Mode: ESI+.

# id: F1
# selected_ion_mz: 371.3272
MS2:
163.035 / 12, 169.088 / 5, 189.058 / 3, 215.102 / 5, 215.132 / 5, 245.077 / 4
251.164 / 4, 267.112 / 5, 267.202 / 4, 268.229 / 23 C16H30NO2+, 268.261 / 100 C17H34NO+, 269.266 / 18
270.276 / 6 C17H36NO+, 283.176 / 4, 289.126 / 4, 293.140 / 4, 295.223 / 6, 310.238 / 5
313.173 / 5, 353.270 / 6, 369.211 / 5, 369.262 / 6
ID: Composition C21H43N2O3+; not identified further. A better scan would help confirm this. RT 5.2 min.

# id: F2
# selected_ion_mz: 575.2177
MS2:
98.073 / 6, 189.113 / 6 C9H17O4+, 195.132 / 5, 227.125 / 10 C10H20NaO4+, 233.082 / 9 C13H13O4+, 261.107 / 70 C13H18NaO4+
262.084 / 6, 262.106 / 9, 265.155 / 5 C17H22NaO+, 335.186 / 6, 335.225 / 18 C20H31O4+, 337.102 / 100 C18H18NaO5+
338.112 / 25, 365.137 / 68, 366.133 / 12, 367.204 / 5, 385.244 / 5, 397.183 / 5
399.240 / 6, 517.327 / 5, 555.328 / 9, 573.300 / 6
ID: Ion formula probably C31H36NaO9+. A better scan would help confirm this. RT 5.2 min.

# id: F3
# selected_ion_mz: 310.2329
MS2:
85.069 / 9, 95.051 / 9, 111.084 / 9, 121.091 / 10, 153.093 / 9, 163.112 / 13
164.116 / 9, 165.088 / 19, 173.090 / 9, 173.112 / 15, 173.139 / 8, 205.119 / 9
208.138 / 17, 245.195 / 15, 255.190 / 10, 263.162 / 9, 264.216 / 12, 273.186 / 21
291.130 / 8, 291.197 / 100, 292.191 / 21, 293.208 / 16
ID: Ion formula probably C16H33NNaO3+. This ion alone may not settle the call. Much of the strong signal is not assigned to this ion. RT 5.2 min.

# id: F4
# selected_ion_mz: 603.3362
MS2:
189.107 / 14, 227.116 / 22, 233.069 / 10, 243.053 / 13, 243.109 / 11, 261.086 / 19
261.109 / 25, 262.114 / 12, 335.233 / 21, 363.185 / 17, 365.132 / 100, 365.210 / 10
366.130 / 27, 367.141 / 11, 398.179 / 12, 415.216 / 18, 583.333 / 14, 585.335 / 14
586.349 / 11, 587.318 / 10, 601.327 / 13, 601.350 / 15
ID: Composition C30H51O12+; not identified further. A better scan would help confirm this. Much of the strong signal is not assigned to this ion. RT 5.3 min.

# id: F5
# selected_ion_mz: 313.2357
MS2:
91.056 / 6 C7H7+, 103.047 / 4, 105.029 / 10, 105.074 / 5, 107.089 / 6, 121.104 / 4
127.113 / 4 C8H15O+, 149.028 / 4, 149.060 / 54 C9H9O2+, 165.120 / 6, 175.148 / 5, 179.146 / 8
183.136 / 4, 215.090 / 8, 231.208 / 7, 249.228 / 6, 257.097 / 5, 277.217 / 28 C18H29O2+ (2 H2O lost)
278.216 / 6, 295.226 / 100 C18H31O3+ (H2O lost), 296.230 / 23, 313.239 / 5 C18H33O4+ precursor
ID: Composition C18H33O4+; not identified further. A better scan would help confirm this. RT 5.3 min.

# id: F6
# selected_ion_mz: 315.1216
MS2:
105.035 / 7 C7H5O+, 149.013 / 3, 149.060 / 100 C9H9O2+, 150.063 / 12, 173.124 / 5, 189.108 / 5
277.120 / 3, 277.213 / 11, 279.237 / 3, 295.181 / 3, 295.228 / 27, 296.237 / 7
299.247 / 3, 313.254 / 4
ID: Ion C18H19O5+, likely [M+H]+ of C18H18O5; structure open. A better scan would help confirm this. RT 5.3 min.
Structure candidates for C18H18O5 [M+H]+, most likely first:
  Diethylene glycol dibenzoate, O=C(OCCOCCOC(=O)c1ccccc1)c1ccccc1, p=23%
  something else, p=77%

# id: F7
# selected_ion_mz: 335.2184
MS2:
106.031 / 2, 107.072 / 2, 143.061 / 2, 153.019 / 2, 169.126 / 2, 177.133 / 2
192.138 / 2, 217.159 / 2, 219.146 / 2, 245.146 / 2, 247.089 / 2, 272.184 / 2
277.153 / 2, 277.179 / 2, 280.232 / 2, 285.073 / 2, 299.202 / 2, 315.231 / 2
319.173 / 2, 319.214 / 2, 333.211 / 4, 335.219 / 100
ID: Ion formula probably C20H31O4+. A better scan would help confirm this. RT 5.3 min.

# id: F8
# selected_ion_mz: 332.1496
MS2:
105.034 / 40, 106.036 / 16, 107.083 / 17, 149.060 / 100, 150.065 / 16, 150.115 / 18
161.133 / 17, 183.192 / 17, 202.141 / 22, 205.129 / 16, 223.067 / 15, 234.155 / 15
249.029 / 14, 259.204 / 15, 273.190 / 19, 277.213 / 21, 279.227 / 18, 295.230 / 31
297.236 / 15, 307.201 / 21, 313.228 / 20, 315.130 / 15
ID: Ion formula probably C18H22NO5+. Much of the strong signal is not assigned to this ion. RT 5.3 min.

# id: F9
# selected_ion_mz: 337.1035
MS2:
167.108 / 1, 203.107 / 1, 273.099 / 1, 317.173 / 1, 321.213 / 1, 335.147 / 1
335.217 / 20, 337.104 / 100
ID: Ion formula probably C18H18NaO5+. This ion alone may not settle the call. RT 5.3 min.

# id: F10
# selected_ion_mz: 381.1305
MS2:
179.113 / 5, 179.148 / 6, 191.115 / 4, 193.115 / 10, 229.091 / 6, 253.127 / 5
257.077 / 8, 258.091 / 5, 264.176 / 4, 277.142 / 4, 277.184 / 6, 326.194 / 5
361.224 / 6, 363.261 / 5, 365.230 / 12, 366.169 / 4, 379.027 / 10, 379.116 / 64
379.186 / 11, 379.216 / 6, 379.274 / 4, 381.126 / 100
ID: Composition C20H22NaO6+; not identified further. This ion alone may not settle the call. RT 5.4 min.

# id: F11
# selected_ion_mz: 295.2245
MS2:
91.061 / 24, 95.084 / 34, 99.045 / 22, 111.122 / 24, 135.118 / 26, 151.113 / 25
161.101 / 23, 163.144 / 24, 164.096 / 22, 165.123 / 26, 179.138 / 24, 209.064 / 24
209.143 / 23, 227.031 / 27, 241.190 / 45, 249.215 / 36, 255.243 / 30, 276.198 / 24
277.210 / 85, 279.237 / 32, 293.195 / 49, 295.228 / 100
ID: Composition C18H31O3+; not identified further. A better scan would help confirm this. Much of the strong signal is not assigned to this ion. RT 5.4 min.

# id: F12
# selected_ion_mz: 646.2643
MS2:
149.059 / 100 C9H9O2+ (piece *CCOC(=O)c1ccccc1), 150.064 / 12, 315.122 / 58 C18H19O5+, 316.125 / 12, 332.149 / 10 C18H22NO5+, 337.103 / 53
ID: Likely Diethylene glycol dibenzoate, O=C(OCCOCCOC(=O)c1ccccc1)c1ccccc1 (C18H18O5, [2M+NH4]+). This ion alone may not settle the call. RT 5.4 min.

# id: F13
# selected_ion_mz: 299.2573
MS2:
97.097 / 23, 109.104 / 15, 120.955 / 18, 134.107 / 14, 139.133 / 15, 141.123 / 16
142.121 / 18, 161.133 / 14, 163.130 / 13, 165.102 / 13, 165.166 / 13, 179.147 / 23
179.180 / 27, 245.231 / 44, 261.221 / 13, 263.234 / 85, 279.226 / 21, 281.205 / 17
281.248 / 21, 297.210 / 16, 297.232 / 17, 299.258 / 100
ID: Ion formula probably C18H35O3+. Much of the strong signal is not assigned to this ion. RT 5.5 min.

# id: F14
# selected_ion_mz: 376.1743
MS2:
105.033 / 7 C7H5O+, 137.137 / 5, 145.097 / 4, 149.024 / 10 C8H5O3+, 149.059 / 100 C9H9O2+, 150.055 / 8 C8H8NO2+
195.065 / 5 C10H11O4+, 199.119 / 7, 211.132 / 5 C12H19O3+, 219.172 / 3, 233.091 / 4, 267.159 / 7 C15H23O4+
289.190 / 4, 299.225 / 3, 299.262 / 3, 314.987 / 7, 319.186 / 3, 353.185 / 4
355.185 / 3, 356.277 / 5, 359.139 / 3, 374.250 / 4
ID: [M+NH4]+ of C20H22O6; best candidate, uncertain: Triethylene glycol dibenzoate, O=C(OCCOCCOCCOC(=O)c1ccccc1)c1ccccc1. RT 5.5 min.
Structure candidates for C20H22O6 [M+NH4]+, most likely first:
  Triethylene glycol dibenzoate, O=C(OCCOCCOCCOC(=O)c1ccccc1)c1ccccc1, p=57%
  something else, p=43%

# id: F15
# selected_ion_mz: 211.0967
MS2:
104.878 / 3, 105.034 / 28 C7H5O+ benzoyl, 133.088 / 4, 149.019 / 8, 149.061 / 100 C9H9O2+ (piece *CCOC(=O)c1ccccc1), 150.064 / 18
ID: Likely 2-(2-Hydroxyethoxy)ethyl benzoate, O=C(OCCOCCO)c1ccccc1 (C11H14O4, [M+H]+). Likely class: Benzene and substituted derivatives. RT 5.5 min.
Structure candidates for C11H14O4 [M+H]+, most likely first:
  2-(2-Hydroxyethoxy)ethyl benzoate, O=C(OCCOCCO)c1ccccc1, p=74%
  something else, p=26%

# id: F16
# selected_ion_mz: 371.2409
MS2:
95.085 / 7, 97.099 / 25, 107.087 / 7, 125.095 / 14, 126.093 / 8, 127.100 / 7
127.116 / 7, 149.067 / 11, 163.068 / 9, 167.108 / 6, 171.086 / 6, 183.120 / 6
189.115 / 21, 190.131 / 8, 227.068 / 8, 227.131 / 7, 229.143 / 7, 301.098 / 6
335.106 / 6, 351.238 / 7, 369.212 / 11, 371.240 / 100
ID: Neutral losses: HF to 351.238. By mass alone: 126.093 C7H12NO+, 107.087 C8H11+. RT 5.5 min.

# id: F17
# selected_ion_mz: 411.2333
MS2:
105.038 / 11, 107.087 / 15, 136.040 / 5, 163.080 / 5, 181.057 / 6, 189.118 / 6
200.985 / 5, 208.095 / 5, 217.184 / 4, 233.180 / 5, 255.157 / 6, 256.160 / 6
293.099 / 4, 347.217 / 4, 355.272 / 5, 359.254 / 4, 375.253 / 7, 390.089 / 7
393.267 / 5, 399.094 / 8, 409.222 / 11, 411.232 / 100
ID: Composition C20H36NaO7+; not identified further. This ion alone may not settle the call. RT 5.5 min.

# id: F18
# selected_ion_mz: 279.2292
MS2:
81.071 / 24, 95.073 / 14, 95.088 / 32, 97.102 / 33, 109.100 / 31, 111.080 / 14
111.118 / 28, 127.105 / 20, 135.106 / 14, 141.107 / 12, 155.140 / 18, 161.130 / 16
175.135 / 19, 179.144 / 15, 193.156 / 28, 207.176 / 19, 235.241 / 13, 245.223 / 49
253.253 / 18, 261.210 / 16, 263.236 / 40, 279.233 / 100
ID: Composition C18H31O2+; not identified further. A better scan would help confirm this. RT 5.6 min.

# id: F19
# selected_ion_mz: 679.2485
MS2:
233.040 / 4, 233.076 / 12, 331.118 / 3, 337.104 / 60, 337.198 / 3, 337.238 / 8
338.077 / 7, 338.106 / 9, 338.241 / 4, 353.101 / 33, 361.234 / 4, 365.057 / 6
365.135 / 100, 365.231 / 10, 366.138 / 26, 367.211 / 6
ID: Ion formula probably C38H40NaO10+. This ion alone may not settle the call. RT 5.6 min.

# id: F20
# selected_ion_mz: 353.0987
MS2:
233.026 / 5, 233.078 / 100 C11H14NaO4+, 234.081 / 13, 353.100 / 91 C18H18NaO6+ precursor
ID: Ion C18H18NaO6+, likely [M+Na]+ of C18H18O6; structure open. RT 5.6 min.
Structure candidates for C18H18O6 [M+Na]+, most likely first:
  O=C(OCCOCCOC(=O)c1ccccc1O)c1ccccc1 (in silico), p=19%
  something else, p=81%

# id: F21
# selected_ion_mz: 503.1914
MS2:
105.031 / 9, 149.060 / 100 C9H9O2+, 150.068 / 6, 163.060 / 3, 193.084 / 22 C11H13O3+, 194.092 / 5
215.025 / 4, 233.074 / 4, 267.148 / 4, 293.098 / 25, 299.258 / 4, 337.133 / 27
486.286 / 4, 501.278 / 6, 501.342 / 11
ID: Ion formula probably C26H31O10+. This ion alone may not settle the call. RT 5.6 min.

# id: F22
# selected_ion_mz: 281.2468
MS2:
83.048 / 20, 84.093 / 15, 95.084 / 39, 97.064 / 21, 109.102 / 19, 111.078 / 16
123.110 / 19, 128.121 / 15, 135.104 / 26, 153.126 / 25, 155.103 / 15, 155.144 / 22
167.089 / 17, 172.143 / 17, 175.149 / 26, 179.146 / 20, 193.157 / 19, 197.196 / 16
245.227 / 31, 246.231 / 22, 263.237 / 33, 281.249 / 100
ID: Ion formula probably C18H33O2+. RT 5.6 min.

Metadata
Sample origin: Homo sapiens
MS platform: maXis
Clinical group: deceased
Treatment: decomposition of donor body outdoors
Method: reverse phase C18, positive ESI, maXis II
Material: skin swab
Extract: 80% methanol
Project: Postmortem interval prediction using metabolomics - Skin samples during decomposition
